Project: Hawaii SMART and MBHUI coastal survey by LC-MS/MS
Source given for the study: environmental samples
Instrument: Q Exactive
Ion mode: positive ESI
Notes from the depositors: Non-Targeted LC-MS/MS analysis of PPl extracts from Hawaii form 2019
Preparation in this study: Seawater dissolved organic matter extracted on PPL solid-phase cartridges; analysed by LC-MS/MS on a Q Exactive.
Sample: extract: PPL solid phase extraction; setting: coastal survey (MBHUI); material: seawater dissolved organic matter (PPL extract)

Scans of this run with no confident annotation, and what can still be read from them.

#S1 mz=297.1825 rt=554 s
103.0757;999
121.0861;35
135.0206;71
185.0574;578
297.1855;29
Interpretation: Best ion formula, uncertain: C18H26NaO2+. This ion alone may not settle the call. Confidence 0.67.

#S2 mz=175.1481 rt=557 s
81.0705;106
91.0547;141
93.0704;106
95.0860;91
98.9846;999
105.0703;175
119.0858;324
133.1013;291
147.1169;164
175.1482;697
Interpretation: Neutral losses: C2H4 to 147.1169, C3H6 to 133.1013, C4H8 to 119.0858. Peaks explained: 147.1169 C11H15+, 133.1013 C10H13+, 119.0858 C9H11+, 105.0703 C8H9+. The ion is C13H19+. May be an in-source fragment. Confidence 0.98.

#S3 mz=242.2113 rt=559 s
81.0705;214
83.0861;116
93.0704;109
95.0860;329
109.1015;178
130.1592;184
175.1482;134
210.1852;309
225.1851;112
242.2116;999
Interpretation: Neutral losses: NH3 to 225.1851, CH4O to 210.1852. [M+H]+ of C14H27NO2; a weak lead is methyl (Z)-13-aminotridec-8-enoate, COC(=O)CCCCCCC=CCCCCN or something close to it. Confidence 0.55.
Possible structures for C14H27NO2 [M+H]+ (probability): methyl (Z)-13-aminotridec-8-enoate, COC(=O)CCCCCCC=CCCCCN, p=0.55; something else, p=0.45

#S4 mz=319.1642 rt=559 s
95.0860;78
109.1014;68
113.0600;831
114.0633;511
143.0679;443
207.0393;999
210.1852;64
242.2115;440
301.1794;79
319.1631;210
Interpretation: By mass alone: 113.0600 C6H9O2+, 109.1014 C8H13+, 95.0860 C7H11+. No formula scored well. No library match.

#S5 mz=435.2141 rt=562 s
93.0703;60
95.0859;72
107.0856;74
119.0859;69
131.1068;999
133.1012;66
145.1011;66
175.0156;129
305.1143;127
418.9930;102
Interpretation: By mass alone: 131.1068 C7H15O2+, 107.0856 C8H11+, 95.0859 C7H11+. Ranked ion formulas (unconfirmed): C25H32NaO5+ 0.50. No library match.

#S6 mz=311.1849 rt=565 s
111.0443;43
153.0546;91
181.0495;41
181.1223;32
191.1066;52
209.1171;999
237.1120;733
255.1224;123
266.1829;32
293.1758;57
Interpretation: Neutral losses: C4H8 to 255.1224. Peaks explained: 237.1120 C13H17O4+, 209.1171 C12H17O3+. C17H27O5+; most likely C17H26O5 as [M+H]+. No structure assigned. Confidence 0.83.

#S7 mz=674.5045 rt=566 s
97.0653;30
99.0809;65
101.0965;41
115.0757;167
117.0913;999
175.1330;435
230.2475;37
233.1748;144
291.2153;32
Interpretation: Likely PPG (11), CC(O)COC(C)COC(C)COC(C)COC(C)COC(C)COC(C)COC(C)COC(C)COC(C)COC(C)CO (C33H68O12, [M+NH4]+). Confidence 0.71.
Possible structures for C33H68O12 [M+NH4]+ (probability): PPG (11), CC(O)COC(C)COC(C)COC(C)COC(C)COC(C)COC(C)COC(C)COC(C)COC(C)COC(C)CO, p=0.71; something else, p=0.29

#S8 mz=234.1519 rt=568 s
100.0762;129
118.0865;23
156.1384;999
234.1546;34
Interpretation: Best ion formula, uncertain: C11H24NO2S+. Confidence 0.57.

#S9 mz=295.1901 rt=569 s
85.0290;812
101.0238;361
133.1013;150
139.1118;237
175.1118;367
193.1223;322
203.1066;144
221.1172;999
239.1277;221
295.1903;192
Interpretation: Neutral losses: C4H8 to 239.1277. Fragments: 221.1172 C13H17O3+, 85.0290 C4H5O2+. C17H27O4+; most likely C17H26O4 as [M+H]+. No structure assigned. Confidence 0.85.

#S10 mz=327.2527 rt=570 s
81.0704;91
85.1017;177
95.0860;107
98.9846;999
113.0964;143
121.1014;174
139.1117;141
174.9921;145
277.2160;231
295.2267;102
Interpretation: Neutral losses: CH4O to 295.2267. C19H35O4+; most likely C19H34O4 as [M+H]+. No structure assigned. Much of the strong signal is not assigned to this ion.

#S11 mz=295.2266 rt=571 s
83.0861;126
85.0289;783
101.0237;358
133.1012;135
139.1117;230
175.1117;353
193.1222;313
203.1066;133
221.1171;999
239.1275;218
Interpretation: The ion is C18H31O3+. A better scan would help confirm this. Confidence 0.98.

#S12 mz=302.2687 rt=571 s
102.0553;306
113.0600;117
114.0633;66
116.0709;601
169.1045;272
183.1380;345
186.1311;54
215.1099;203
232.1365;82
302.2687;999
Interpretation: [M+H]+ of C17H35NO3; a weak lead is CCCCCCCCCCCCCNC(C(=O)O)C(C)O or something close to it. Confidence 0.57.
Possible structures for C17H35NO3 [M+H]+ (probability): CCCCCCCCCCCCCNC(C(=O)O)C(C)O, p=0.57; something else, p=0.43

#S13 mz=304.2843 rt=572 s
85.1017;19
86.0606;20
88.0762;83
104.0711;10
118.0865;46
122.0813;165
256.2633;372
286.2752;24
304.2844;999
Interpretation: Peaks explained: 256.2633 C16H34NO+, 122.0813 C4H12NO3+, 88.0762 C4H10NO+. [M+H]+ of C17H37NO3; a weak lead is N,N-bis(2-hydroxyethyl)tridecan-1-amine oxide, CCCCCCCCCCCCC[N+]([O-])(CCO)CCO or something close to it. Confidence 0.67.
Possible structures for C17H37NO3 [M+H]+ (probability): N,N-bis(2-hydroxyethyl)tridecan-1-amine oxide, CCCCCCCCCCCCC[N+]([O-])(CCO)CCO, p=0.67; something else, p=0.33

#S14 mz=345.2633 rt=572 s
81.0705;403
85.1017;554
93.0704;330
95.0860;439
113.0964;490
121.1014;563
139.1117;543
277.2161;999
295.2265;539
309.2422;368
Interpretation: Fragment formulas: 277.2161 C18H29O2+, 139.1117 C9H15O+, 121.1014 C9H13+, 113.0964 C7H13O+, 95.0860 C7H11+, 85.1017 C6H13+. A weak lead: FA 18:1;O3 methyl ester, C19H36O5, [M+H]+. Confidence 0.54.

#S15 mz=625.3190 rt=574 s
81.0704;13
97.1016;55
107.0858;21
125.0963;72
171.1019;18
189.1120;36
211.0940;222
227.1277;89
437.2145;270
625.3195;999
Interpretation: Main product ions: 227.1277 C12H19O4+, 211.0940 C9H16NaO4+, 189.1120 C9H17O4+, 125.0963 C8H13O+, 107.0858 C8H11+, 97.1016 C7H13+. Best ion formula, uncertain: C30H50NaO12+. Confidence 0.61.

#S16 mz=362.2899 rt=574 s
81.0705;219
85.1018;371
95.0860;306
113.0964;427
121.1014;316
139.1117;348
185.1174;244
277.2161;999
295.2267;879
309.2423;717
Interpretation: A weak lead: FA 18:1;O3 methyl ester, C19H36O5, [M+NH4]+. Confidence 0.56.

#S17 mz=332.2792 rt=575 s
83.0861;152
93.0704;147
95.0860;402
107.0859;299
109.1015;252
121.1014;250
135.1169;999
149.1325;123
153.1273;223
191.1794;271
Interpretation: C18H38NO4+; most likely C18H34O4 as [M+NH4]+. No structure assigned. Confidence 0.89.
Possible structures for C18H34O4 [M+NH4]+ (probability): CC(C)CC(C)(C#CC(C)(CC(C)C)OCCO)OCCO, p=0.29; something else, p=0.71

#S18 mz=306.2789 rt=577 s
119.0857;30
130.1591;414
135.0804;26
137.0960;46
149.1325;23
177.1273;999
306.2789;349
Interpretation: Fragment formulas: 177.1273 C12H17O+, 137.0960 C9H13O+, 130.1591 C8H20N+. C20H36NO+; most likely C20H35NO as [M+H]+. No structure assigned. Class: Benzene and substituted derivatives. Confidence 0.78.
Possible structures for C20H35NO [M+H]+ (probability): 2-tert-butyl-6-[(dibutylamino)methyl]-4-methylphenol, CCCCN(CCCC)Cc1cc(C)cc(C(C)(C)C)c1O, p=0.34; 2-tert-butyl-4-[(dibutylamino)methyl]-6-methylphenol, CCCCN(CCCC)Cc1cc(C)c(O)c(C(C)(C)C)c1, p=0.04; something else, p=0.62

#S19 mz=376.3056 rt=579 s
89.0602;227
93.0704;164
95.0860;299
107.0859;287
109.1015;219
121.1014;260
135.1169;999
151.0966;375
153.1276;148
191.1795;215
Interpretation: Fragments: 151.0966 C6H15O4+, 135.1169 C10H15+, 107.0859 C8H11+, 95.0860 C7H11+. C20H42NO5+; most likely C20H38O5 as [M+NH4]+. No structure assigned. Confidence 0.89.

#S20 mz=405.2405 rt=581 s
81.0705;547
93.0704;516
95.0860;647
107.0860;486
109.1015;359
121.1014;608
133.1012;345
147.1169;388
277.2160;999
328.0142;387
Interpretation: By mass alone: 121.1014 C9H13+, 95.0860 C7H11+, 81.0705 C6H9+. No formula scored well. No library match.

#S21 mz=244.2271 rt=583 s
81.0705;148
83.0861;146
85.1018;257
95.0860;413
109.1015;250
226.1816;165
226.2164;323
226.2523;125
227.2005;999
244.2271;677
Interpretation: Neutral losses: NH3 to 227.2005, H2O to 226.2164. [M+H]+ of C14H29NO2; a weak lead is N-lauroylethanolamine, CCCCCCCCCCCC(=O)NCCO or something close to it. Confidence 0.50.
Possible structures for C14H29NO2 [M+H]+ (probability): N-lauroylethanolamine, CCCCCCCCCCCC(=O)NCCO, p=0.50; N-(3-hydroxypropyl)undecanamide, CCCCCCCCCCC(=O)NCCCO, p=0.11; 2-aminoethyl dodecanoate, CCCCCCCCCCCC(=O)OCCN, p=0.05; something else, p=0.34

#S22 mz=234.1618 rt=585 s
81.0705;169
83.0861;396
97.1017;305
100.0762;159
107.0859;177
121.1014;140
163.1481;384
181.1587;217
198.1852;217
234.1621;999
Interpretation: Neutral losses: HCl to 198.1852. [M+H]+ of C12H24ClNO; a weak lead is 12-chlorododecanamide, NC(=O)CCCCCCCCCCCCl or something close to it. Confidence 0.68.
Possible structures for C12H24ClNO [M+H]+ (probability): 12-chlorododecanamide, NC(=O)CCCCCCCCCCCCl, p=0.68; something else, p=0.32

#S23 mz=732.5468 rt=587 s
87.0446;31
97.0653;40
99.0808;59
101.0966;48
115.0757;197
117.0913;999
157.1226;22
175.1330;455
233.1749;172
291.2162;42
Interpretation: Peaks explained: 175.1330 C9H19O3+, 117.0913 C6H13O2+, 115.0757 C6H11O2+. Likely PPG (12), CC(O)COC(C)COC(C)COC(C)COC(C)COC(C)COC(C)COC(C)COC(C)COC(C)COC(C)COC(C)CO (C36H74O13, [M+NH4]+). Confidence 0.89.
Possible structures for C36H74O13 [M+NH4]+ (probability): PPG (12), CC(O)COC(C)COC(C)COC(C)COC(C)COC(C)COC(C)COC(C)COC(C)COC(C)COC(C)COC(C)CO, p=0.89; something else, p=0.11

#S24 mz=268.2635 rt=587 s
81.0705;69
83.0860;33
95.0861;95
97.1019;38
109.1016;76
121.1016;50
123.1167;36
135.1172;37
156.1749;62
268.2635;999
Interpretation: Peaks explained: 109.1016 C8H13+, 95.0861 C7H11+, 81.0705 C6H9+. Best ion formula, uncertain: C17H34NO+. Confidence 0.82.

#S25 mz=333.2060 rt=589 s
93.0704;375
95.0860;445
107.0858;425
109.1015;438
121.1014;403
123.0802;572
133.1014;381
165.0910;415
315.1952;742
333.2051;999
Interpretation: Fragment formulas: 123.0802 C8H11O+, 109.1015 C8H13+, 107.0858 C8H11+, 95.0860 C7H11+. C20H29O4+; most likely C20H28O4 as [M+H]+. No structure assigned. Confidence 0.80.
Possible structures for C20H28O4 [M+H]+ (probability): pinusolidic acid, C=C1CCC2C(C)(C(=O)O)CCCC2(C)C1CCC1=CCOC1=O, p=0.08; CC1CCC2(CO)C(C(=O)O)=CCCC2C1(C)CCc1ccoc1, p=0.04; CC1=C(C=O)CC2C1(C)CCC(C)C2(C)CCC1=CC(=O)OC1O, p=0.03; something else, p=0.85

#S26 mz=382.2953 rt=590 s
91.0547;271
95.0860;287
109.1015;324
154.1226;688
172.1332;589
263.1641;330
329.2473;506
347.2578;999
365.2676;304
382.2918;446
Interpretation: The ion is C22H40NO4+. Confidence 1.00.

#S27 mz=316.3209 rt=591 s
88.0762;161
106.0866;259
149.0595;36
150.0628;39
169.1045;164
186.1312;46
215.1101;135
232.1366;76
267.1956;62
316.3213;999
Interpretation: The ion is C19H42NO2+.

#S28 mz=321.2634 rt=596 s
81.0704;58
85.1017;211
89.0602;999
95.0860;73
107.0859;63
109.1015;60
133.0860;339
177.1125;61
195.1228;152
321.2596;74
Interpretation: [M+H]+ of C17H36O5; a weak lead is 2-[2-[2-(2-nonoxyethoxy)ethoxy]ethoxy]ethanol, CCCCCCCCCOCCOCCOCCOCCO or something close to it. Confidence 0.50.
Possible structures for C17H36O5 [M+H]+ (probability): 2-[2-[2-(2-nonoxyethoxy)ethoxy]ethoxy]ethanol, CCCCCCCCCOCCOCCOCCOCCO, p=0.20; something else, p=0.80

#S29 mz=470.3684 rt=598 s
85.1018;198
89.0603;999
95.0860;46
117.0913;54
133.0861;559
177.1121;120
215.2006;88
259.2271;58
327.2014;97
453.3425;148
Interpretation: Neutral losses: NH3 to 453.3425. [M+NH4]+ of C23H48O8; best candidate, uncertain: CCCCCCCCCOCCOCCOCCOCCOCCOCCOCCO. Class: Organooxygen compounds. Confidence 0.61.
Possible structures for C23H48O8 [M+NH4]+ (probability): CCCCCCCCCOCCOCCOCCOCCOCCOCCOCCO, p=0.61; something else, p=0.39

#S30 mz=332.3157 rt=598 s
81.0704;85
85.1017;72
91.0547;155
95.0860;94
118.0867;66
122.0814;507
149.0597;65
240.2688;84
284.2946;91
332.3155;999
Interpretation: Best ion formula, uncertain: C19H42NO3+. A better scan would help confirm this. Confidence 0.69.
